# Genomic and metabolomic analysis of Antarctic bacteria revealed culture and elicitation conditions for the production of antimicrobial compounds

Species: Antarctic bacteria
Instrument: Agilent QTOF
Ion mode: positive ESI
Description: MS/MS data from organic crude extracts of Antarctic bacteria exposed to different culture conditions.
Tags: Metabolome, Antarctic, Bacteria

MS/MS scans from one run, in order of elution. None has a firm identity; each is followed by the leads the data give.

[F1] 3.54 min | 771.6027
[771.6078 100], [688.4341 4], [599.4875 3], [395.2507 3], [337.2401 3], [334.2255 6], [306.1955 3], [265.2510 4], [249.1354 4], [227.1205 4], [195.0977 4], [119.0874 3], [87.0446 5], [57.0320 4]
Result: Small ions: 87.0446 C4H7O2+, 57.0320 C3H5O+.

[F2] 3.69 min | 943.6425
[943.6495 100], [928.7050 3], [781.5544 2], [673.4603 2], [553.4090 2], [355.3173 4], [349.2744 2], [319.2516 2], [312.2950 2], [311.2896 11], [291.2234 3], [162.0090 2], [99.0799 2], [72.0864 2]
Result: No confident match or formula.

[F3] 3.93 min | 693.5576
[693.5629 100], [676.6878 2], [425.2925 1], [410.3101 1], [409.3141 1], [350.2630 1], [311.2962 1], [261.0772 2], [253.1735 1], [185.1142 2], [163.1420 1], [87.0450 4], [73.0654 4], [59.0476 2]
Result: Small ions: 163.1420 C7H19N2O2+, 87.0450 C4H7O2+, 59.0476 C3H7O+.
